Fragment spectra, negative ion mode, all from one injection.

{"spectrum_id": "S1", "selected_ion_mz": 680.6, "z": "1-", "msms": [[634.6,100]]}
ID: Likely inorganic or metal-containing ion. Elutes at 103.4 min. CE 35.

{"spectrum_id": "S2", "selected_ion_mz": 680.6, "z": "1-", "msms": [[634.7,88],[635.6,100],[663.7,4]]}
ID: Likely inorganic or metal-containing ion. Elutes at 103.4 min. CE 35.

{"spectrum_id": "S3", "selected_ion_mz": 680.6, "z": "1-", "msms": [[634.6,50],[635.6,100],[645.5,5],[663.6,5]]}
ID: Likely inorganic or metal-containing ion. Elutes at 103.4 min. CE 35.

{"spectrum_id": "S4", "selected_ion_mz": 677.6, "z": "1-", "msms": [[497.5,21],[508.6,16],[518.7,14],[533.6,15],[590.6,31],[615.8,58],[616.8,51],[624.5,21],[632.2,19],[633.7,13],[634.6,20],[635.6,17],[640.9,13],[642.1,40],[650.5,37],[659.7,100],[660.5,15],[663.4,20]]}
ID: Likely inorganic or metal-containing ion. Elutes at 103.4 min. CE 35.

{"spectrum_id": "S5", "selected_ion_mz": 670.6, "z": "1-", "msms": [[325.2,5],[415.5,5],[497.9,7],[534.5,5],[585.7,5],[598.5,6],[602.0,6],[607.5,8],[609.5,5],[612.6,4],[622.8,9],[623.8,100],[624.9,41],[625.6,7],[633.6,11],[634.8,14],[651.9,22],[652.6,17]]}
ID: Likely inorganic or metal-containing ion. Elutes at 103.6 min. CE 35.

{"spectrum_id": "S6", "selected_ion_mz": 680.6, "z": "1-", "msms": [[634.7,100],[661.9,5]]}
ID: Likely inorganic or metal-containing ion. Elutes at 103.7 min. CE 35.

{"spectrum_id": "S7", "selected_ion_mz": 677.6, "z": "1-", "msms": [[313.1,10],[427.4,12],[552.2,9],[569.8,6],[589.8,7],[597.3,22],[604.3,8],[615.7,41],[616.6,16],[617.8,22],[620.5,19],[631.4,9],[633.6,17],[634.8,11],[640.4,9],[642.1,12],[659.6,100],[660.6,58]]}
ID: Likely inorganic or metal-containing ion. Elutes at 103.9 min. CE 35.

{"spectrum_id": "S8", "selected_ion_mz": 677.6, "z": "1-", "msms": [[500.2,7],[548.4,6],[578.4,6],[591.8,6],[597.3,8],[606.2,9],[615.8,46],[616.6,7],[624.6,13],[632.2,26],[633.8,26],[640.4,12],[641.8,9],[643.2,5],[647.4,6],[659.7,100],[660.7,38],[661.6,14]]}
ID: Likely inorganic or metal-containing ion. Elutes at 103.9 min. CE 35.

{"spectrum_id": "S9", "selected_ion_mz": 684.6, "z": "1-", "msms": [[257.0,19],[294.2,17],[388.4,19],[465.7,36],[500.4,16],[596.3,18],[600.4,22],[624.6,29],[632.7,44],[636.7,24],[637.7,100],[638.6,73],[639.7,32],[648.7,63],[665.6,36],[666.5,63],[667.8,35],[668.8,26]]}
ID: Likely inorganic or metal-containing ion. Elutes at 104.1 min. CE 35.

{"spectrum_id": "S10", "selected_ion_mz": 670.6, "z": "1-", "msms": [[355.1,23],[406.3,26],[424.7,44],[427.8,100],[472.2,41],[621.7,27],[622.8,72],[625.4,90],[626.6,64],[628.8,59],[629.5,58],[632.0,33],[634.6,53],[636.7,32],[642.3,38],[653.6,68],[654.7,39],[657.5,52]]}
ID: Likely inorganic or metal-containing ion. Elutes at 104.2 min. CE 35.

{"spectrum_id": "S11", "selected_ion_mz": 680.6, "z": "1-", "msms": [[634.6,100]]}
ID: Likely inorganic or metal-containing ion. Elutes at 104.2 min. CE 35.

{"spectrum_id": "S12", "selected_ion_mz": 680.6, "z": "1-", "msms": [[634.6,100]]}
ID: Likely inorganic or metal-containing ion. Elutes at 104.3 min. CE 35.

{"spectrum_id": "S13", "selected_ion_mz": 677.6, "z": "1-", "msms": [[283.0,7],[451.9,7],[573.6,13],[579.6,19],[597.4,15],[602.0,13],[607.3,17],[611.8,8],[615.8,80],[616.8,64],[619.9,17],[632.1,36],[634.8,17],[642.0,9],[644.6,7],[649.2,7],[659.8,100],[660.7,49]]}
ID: Likely inorganic or metal-containing ion. Elutes at 104.4 min. CE 35.

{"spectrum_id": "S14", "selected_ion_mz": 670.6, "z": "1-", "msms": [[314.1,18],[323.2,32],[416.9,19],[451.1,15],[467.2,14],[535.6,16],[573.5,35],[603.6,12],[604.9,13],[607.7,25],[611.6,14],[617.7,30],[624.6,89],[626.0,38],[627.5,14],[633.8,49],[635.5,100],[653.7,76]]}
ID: Likely inorganic or metal-containing ion. Elutes at 104.5 min. CE 35.

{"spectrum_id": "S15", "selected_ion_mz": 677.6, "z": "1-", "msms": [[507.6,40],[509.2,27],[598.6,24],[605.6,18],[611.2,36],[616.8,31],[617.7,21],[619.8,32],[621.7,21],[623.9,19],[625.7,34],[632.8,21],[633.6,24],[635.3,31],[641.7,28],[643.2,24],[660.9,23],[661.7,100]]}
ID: Likely inorganic or metal-containing ion. Elutes at 104.5 min. CE 35.

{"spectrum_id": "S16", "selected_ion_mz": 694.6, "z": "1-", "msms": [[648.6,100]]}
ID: Tentative composition C43H84NO5-. Elutes at 104.6 min. CE 35.

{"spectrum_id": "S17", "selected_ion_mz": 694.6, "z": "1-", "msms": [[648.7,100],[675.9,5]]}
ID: Likely inorganic or metal-containing ion. Elutes at 104.7 min. CE 35.

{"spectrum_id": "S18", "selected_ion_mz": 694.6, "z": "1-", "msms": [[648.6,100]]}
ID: Tentative composition C43H84NO5-. Elutes at 104.7 min. CE 35.

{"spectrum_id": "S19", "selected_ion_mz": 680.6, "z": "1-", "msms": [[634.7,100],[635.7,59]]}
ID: Likely inorganic or metal-containing ion. Elutes at 104.7 min. CE 35.

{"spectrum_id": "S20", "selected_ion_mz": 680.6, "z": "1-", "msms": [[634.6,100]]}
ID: Likely inorganic or metal-containing ion. Elutes at 104.7 min. CE 35.

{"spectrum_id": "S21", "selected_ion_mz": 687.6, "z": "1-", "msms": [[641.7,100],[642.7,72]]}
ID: Likely inorganic or metal-containing ion. Elutes at 104.8 min. CE 35.

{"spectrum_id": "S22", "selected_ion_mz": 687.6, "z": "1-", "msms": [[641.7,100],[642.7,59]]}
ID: Likely inorganic or metal-containing ion. Elutes at 104.8 min. CE 35.

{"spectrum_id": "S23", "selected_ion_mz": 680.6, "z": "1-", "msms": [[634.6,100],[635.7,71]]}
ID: A weak lead: Cer 41:1;O2, C41H81NO3, [M+HCOO]-. Elutes at 104.8 min. CE 35.

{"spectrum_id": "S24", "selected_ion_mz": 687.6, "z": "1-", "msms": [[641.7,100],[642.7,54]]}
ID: Likely inorganic or metal-containing ion. Elutes at 104.8 min. CE 35.

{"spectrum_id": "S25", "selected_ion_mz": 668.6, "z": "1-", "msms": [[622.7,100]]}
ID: Likely inorganic or metal-containing ion. Elutes at 104.8 min. CE 35.

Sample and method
Listed for the study as a whole: food metagenome, blank sample
MS platform: LTQ-FT (Thermo Fisher Scientific)
This injection: food: Cheeses (processed); organism: food metagenome
Data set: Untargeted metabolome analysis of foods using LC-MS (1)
